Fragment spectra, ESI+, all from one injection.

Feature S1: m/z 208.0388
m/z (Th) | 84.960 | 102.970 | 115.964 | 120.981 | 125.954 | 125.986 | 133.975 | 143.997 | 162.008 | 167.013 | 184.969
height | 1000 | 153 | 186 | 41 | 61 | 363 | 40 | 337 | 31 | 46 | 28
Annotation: Probably not a sample metabolite as such: calcium adduct ion, CaC7H10N3O2+. Confidence 0.80. Observed at 744 s.

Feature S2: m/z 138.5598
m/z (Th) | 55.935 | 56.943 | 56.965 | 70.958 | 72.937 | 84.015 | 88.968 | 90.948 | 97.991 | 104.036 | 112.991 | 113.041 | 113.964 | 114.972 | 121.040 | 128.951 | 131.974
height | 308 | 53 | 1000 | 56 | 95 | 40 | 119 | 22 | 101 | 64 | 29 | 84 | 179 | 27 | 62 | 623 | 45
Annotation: Likely inorganic or metal-containing ion. Confidence 0.80. Observed at 746 s.

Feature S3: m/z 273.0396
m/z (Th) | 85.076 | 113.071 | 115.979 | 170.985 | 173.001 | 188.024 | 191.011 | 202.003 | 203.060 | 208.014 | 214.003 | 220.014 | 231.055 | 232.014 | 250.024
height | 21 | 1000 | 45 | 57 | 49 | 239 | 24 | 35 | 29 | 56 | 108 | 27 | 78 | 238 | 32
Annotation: Probably not a sample metabolite as such: iron adduct ion, FeC8H15N3O4+. Confidence 0.88. Observed at 746 s.

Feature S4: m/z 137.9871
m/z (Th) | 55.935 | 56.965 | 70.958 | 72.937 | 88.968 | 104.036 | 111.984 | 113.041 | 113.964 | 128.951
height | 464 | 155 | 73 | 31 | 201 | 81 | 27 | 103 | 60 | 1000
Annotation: Likely inorganic or metal-containing ion. Confidence 0.80. Observed at 746 s.

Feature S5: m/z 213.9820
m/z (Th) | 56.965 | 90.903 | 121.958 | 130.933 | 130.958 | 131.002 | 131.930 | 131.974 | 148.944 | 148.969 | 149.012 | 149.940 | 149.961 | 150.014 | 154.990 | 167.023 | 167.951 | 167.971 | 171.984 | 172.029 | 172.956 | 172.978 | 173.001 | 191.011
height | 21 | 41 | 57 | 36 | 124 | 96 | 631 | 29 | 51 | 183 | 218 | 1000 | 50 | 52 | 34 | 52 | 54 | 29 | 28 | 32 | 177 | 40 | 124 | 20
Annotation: Likely inorganic or metal-containing ion. Confidence 0.80. Observed at 747 s.

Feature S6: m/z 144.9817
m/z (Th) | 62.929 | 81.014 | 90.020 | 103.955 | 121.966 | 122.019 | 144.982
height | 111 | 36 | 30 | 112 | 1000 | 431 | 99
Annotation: Likely inorganic or metal-containing ion. Confidence 0.80. Observed at 747 s.

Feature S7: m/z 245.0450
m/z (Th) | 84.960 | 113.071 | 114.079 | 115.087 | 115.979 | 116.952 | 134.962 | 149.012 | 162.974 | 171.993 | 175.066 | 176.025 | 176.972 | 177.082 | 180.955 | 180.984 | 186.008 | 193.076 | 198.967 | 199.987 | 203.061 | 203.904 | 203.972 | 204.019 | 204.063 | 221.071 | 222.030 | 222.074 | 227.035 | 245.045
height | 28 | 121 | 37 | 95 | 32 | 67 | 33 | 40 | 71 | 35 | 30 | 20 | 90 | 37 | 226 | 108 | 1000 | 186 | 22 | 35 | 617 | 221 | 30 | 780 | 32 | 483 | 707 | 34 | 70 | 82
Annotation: Small ions: 113.071 C5H9N2O+. Observed at 748 s.

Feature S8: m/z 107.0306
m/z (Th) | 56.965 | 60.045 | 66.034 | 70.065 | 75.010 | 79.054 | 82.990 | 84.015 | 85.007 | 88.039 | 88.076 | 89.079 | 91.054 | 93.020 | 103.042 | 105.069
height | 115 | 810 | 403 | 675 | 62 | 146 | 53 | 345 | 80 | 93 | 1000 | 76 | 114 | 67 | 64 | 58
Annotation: Unknown. Observed at 748 s.

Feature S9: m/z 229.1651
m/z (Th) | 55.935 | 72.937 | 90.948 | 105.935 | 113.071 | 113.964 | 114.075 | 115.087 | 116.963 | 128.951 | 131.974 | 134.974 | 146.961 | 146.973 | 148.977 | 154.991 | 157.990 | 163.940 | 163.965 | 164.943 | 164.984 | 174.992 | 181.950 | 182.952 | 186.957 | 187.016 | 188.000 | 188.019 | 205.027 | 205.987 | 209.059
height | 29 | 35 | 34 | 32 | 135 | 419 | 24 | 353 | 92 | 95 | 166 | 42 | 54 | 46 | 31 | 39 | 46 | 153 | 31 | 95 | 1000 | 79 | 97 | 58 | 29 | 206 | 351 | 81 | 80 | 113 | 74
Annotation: Composition C10H21N4O2+; not identified further. This scan alone may not settle the call. Some main peaks are unassigned, so the spectrum may be mixed. Observed at 749 s.

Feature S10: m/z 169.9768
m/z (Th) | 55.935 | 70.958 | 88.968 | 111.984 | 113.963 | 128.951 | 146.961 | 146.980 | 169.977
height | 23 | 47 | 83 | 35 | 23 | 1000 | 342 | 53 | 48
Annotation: Likely inorganic or metal-containing ion. Confidence 0.80. Observed at 749 s.

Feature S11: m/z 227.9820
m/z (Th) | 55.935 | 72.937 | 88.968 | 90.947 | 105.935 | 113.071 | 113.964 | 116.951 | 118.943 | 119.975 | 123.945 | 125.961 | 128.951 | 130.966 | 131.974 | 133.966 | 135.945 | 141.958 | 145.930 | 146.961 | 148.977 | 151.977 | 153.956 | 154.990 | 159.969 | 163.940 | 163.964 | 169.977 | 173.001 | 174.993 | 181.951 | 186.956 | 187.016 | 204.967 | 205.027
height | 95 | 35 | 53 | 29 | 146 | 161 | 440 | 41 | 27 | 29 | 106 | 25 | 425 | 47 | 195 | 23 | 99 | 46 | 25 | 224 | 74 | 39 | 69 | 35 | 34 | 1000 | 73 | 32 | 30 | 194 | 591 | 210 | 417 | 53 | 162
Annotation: Likely inorganic or metal-containing ion. Confidence 0.80. Observed at 750 s.

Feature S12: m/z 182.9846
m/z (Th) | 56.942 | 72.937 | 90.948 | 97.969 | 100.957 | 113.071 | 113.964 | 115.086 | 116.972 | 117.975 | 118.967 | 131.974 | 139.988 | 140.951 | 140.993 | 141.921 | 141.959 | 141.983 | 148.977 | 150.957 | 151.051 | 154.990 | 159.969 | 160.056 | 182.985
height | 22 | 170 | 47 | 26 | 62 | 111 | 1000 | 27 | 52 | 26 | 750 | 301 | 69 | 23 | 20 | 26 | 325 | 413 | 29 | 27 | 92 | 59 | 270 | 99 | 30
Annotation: Likely inorganic or metal-containing ion. Confidence 0.80. Observed at 751 s.

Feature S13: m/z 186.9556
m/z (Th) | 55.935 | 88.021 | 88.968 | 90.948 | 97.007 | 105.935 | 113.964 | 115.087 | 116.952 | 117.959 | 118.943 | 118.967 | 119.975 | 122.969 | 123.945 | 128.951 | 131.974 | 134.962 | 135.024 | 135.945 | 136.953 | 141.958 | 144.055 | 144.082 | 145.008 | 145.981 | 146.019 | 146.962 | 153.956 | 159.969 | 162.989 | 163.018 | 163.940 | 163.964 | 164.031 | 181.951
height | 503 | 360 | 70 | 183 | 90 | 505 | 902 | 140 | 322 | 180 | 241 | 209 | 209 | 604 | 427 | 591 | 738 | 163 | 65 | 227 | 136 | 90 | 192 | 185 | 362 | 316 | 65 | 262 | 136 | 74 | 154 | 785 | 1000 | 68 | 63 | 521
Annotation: Likely inorganic or metal-containing ion. Confidence 0.80. Observed at 754 s.

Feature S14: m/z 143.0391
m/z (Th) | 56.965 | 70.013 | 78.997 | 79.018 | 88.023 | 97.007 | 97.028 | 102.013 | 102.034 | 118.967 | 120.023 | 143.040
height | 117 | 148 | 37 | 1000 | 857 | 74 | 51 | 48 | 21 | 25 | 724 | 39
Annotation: No confident match or formula. Observed at 756 s.

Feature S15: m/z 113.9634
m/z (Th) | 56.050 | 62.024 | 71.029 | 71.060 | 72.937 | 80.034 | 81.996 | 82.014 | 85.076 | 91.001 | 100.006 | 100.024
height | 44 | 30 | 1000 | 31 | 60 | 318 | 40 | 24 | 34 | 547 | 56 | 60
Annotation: Probably not a sample metabolite as such: iron adduct ion, FeC2H4NO+. This scan alone may not settle the call. Confidence 0.95. Observed at 757 s.

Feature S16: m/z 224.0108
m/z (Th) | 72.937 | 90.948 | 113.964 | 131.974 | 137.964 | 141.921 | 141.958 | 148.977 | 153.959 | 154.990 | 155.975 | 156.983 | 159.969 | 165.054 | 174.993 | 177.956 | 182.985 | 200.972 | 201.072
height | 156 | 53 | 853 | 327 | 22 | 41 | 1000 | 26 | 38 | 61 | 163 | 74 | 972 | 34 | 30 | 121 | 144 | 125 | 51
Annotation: Likely inorganic or metal-containing ion. Confidence 0.80. Observed at 758 s.

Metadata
Organism or sample type: Gorilla gorilla
Acquired on: Q Exactive
Run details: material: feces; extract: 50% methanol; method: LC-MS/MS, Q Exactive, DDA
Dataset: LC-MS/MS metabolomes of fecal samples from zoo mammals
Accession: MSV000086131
